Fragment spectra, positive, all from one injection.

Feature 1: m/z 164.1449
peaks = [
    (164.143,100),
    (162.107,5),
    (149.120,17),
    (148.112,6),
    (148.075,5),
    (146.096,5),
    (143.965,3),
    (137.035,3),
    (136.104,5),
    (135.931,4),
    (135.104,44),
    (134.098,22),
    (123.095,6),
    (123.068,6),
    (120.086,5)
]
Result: C11H18N+; most likely C11H17N as [M+H]+. No structure assigned. A better scan would help confirm this. (p = 0.91). RT = 12.6 min.
Peak assignments: m/z 134.098 C9H12N+ (C2H6 lost); m/z 148.112 C10H14N+ (CH4 lost); m/z 164.143 C11H18N+ precursor

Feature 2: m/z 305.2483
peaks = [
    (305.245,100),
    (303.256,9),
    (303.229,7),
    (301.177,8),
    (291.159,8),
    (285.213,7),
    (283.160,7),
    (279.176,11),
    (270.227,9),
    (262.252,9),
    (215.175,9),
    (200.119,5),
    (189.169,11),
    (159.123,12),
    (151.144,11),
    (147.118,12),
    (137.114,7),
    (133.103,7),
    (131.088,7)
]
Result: Ion formula C18H34NaO2+; adduct and structure open. Another ion of the same compound would help confirm this. RT = 12.5 min

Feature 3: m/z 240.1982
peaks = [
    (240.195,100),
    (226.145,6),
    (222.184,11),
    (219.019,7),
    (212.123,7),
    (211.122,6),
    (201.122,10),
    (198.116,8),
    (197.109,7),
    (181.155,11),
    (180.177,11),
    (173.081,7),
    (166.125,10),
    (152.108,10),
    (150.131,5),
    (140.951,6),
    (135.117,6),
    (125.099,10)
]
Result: Best ion formula, uncertain: C14H26NO2+. A better scan would help confirm this. RT = 13.1 min

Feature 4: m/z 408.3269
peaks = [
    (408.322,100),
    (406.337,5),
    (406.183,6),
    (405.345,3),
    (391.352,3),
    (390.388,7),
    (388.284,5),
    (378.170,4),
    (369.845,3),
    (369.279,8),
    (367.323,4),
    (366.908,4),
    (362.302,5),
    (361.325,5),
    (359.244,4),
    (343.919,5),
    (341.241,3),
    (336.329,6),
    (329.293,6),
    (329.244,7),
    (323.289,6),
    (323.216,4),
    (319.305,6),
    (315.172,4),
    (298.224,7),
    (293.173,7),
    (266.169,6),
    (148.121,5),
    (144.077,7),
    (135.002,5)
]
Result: Best ion formula, uncertain: C21H47NO4P+. A better scan would help confirm this. RT = 13.1 min

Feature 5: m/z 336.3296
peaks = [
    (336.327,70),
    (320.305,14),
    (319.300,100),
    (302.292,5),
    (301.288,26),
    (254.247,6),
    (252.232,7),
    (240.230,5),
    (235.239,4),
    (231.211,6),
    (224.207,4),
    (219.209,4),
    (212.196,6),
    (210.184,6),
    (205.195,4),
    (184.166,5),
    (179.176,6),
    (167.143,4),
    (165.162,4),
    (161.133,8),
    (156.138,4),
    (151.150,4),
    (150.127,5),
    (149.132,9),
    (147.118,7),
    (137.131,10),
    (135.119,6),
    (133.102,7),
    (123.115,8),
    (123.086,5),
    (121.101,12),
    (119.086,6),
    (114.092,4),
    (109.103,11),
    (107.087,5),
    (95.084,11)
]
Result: Best ion formula, uncertain: C22H42NO+. A better scan would help confirm this. (p = 0.68). RT = 12.8 min.
Peak assignments: m/z 95.084 C7H11+; m/z 107.087 C8H11+; m/z 109.103 C8H13+; m/z 114.092 C6H12NO+; m/z 119.086 C9H11+; m/z 121.101 C9H13+; m/z 123.115 C9H15+; m/z 133.102 C10H13+; m/z 137.131 C10H17+; m/z 149.132 C11H17+; m/z 150.127 C10H16N+; m/z 161.133 C12H17+; m/z 165.162 C12H21+; m/z 167.143 C11H19O+; m/z 205.195 C15H25+; m/z 210.184 C13H24NO+; m/z 219.209 C16H27+; m/z 235.239 C17H31+; m/z 240.230 C15H30NO+ (C7H12 lost); m/z 252.232 C16H30NO+ (C6H12 lost); m/z 254.247 C16H32NO+ (C6H10 lost); m/z 301.288 C22H37+ (H2O + NH3 lost); m/z 319.300 C22H39O+ (NH3 lost); m/z 336.327 C22H42NO+ precursor

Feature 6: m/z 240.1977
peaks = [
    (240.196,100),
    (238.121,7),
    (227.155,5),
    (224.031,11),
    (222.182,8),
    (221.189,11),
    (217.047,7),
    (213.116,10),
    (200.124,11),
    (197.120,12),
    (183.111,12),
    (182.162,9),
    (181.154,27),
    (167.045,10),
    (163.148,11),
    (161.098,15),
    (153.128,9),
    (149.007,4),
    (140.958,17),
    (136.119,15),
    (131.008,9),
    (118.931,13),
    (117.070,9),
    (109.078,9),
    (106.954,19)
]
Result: Best ion formula, uncertain: C14H26NO2+. A better scan would help confirm this. Some main peaks are unassigned, so the spectrum may be mixed. RT = 12.6 min

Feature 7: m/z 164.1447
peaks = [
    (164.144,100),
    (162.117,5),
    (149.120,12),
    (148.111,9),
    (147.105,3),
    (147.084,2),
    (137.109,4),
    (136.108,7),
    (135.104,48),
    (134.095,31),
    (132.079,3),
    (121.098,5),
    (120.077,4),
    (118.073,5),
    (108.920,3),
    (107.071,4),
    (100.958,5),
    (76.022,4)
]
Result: C11H18N+; most likely C11H17N as [M+H]+. No structure assigned. A better scan would help confirm this. (p = 0.91). RT = 13.1 min.
Peak assignments: m/z 134.095 C9H12N+ (C2H6 lost); m/z 148.111 C10H14N+ (CH4 lost); m/z 164.144 C11H18N+ precursor

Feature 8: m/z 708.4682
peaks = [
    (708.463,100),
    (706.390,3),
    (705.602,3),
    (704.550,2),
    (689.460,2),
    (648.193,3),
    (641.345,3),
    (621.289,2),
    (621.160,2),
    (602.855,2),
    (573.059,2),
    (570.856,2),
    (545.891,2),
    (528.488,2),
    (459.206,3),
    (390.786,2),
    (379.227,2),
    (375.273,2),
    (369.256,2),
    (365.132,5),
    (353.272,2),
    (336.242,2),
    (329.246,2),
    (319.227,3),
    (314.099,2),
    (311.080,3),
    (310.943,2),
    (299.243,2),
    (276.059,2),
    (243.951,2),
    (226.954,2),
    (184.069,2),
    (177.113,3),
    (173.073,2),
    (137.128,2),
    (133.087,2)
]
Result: Best ion formula, uncertain: C39H67NO8P+. A better scan would help confirm this. RT = 12.9 min

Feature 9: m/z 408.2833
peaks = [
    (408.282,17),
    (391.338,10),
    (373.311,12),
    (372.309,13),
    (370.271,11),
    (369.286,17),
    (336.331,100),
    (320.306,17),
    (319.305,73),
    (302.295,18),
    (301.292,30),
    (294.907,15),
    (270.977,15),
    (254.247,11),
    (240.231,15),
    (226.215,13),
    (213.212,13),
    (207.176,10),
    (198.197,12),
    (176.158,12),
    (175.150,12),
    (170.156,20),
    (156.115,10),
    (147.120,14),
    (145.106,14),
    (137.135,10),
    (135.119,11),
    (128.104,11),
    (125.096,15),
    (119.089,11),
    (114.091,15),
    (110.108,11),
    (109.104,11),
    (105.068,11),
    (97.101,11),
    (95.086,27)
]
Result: By mass alone: 170.156 C10H20NO+, 97.101 C7H13+, 95.086 C7H11+. No formula scored well. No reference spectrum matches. RT = 13.0 min

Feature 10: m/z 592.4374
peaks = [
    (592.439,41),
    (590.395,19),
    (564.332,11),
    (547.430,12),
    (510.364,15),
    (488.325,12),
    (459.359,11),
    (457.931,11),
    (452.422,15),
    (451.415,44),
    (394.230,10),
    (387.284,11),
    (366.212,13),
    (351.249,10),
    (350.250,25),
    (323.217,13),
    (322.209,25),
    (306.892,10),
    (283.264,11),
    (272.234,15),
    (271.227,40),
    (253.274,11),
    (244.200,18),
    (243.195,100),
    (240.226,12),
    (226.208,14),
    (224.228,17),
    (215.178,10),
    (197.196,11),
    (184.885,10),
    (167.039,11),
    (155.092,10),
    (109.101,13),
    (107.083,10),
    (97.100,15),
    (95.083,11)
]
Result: Tentatively the lipid PE O-26:1 (C31H62NO7P, [M+H]+). (p = 0.58). RT = 13.2 min.
Peak assignments: m/z 97.100 C7H13+; m/z 109.101 C8H13+; m/z 215.178 C16H23+; m/z 243.195 C14H27O3+; m/z 271.227 C16H31O3+; m/z 283.264 C18H35O2+; m/z 323.217 C19H31O4+; m/z 394.230 C18H37NO6P+; m/z 451.415 C29H55O3+; m/z 459.359 C26H52O4P+; m/z 510.364 C29H53NO4P+ (C2H10O3 lost); m/z 592.439 C31H63NO7P+ precursor

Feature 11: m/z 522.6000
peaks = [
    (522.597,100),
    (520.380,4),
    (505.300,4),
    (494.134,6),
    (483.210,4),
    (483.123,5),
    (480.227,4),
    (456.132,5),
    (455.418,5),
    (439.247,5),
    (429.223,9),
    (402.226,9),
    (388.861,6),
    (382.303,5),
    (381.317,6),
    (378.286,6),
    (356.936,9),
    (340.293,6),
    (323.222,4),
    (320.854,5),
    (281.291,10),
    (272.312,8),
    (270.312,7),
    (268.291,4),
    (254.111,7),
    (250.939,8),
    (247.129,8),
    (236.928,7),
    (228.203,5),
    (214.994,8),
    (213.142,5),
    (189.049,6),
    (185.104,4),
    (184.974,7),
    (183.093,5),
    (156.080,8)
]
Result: Best ion formula, uncertain: C36H76N+. A better scan would help confirm this. RT = 12.6 min

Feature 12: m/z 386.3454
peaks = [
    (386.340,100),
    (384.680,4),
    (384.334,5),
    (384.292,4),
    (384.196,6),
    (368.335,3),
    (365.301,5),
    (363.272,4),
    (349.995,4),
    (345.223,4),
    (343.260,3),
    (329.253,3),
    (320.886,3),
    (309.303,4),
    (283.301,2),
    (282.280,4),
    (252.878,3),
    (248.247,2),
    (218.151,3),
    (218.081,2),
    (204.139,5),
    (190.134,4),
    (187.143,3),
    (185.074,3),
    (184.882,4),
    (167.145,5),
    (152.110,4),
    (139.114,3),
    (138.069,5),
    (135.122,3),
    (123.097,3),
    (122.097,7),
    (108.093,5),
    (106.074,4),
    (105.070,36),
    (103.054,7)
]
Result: Best ion formula, uncertain: C26H44NO+. (p = 0.65). RT = 13.0 min.
Peak assignments: m/z 103.054 C8H7+; m/z 105.070 C8H9+; m/z 122.097 C8H12N+; m/z 204.139 C13H18NO+; m/z 218.151 C14H20NO+; m/z 282.280 C18H36NO+; m/z 283.301 C19H39O+; m/z 386.340 C26H44NO+ precursor

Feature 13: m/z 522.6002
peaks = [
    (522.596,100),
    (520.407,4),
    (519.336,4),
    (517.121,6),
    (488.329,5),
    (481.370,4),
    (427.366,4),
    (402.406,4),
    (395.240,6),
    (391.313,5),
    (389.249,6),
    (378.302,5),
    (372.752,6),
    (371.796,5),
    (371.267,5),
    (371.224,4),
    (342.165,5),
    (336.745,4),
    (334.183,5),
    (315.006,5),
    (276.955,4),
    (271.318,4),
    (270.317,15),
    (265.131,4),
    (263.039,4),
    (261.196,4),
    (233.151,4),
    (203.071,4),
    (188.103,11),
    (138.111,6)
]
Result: Best ion formula, uncertain: C36H76N+. RT = 13.1 min

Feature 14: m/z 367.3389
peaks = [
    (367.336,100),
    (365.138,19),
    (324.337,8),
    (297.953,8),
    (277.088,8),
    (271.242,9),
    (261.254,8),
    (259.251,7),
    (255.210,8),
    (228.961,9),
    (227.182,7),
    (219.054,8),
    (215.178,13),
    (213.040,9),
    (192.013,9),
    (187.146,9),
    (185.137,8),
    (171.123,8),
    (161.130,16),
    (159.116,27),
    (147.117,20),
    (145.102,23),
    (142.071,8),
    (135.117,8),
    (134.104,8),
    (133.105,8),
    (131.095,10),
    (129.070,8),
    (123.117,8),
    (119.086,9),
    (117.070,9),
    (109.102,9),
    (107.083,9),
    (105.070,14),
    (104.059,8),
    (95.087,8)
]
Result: Best ion formula, uncertain: C27H43+. (p = 0.61). RT = 12.7 min.
Peak assignments: m/z 95.087 C7H11+; m/z 105.070 C8H9+; m/z 109.102 C8H13+; m/z 117.070 C9H9+; m/z 119.086 C9H11+; m/z 123.117 C9H15+; m/z 129.070 C10H9+; m/z 135.117 C10H15+; m/z 145.102 C11H13+; m/z 147.117 C11H15+; m/z 159.116 C12H15+; m/z 161.130 C12H17+; m/z 187.146 C14H19+; m/z 215.178 C16H23+; m/z 255.210 C19H27+; m/z 261.254 C19H33+; m/z 271.242 C20H31+ (C7H12 lost); m/z 367.336 C27H43+ precursor

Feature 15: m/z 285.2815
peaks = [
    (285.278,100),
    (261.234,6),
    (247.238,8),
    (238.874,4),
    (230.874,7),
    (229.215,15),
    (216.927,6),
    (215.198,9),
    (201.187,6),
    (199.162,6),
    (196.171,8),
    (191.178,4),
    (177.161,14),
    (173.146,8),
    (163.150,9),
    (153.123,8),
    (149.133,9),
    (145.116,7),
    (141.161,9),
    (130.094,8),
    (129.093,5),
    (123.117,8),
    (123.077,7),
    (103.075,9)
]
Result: Best ion formula, uncertain: C18H37O2+. A better scan would help confirm this. RT = 13.1 min

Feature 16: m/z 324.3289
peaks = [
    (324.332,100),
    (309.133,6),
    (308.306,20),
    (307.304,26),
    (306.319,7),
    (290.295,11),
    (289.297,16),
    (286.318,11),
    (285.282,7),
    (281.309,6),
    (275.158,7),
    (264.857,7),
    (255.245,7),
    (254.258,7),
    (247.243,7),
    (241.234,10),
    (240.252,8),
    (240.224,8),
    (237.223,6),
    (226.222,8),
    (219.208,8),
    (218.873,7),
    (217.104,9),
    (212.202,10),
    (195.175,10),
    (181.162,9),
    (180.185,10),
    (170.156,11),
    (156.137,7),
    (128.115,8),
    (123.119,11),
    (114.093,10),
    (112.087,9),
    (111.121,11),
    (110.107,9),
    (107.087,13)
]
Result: Mass differences fit H2O to 306.319. By mass alone: 107.087 C8H11+. No formula scored well. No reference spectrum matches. RT = 12.9 min

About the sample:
Source: Veillonella sp. 6127
MS platform: maXis
Material: biofilm extract
Study: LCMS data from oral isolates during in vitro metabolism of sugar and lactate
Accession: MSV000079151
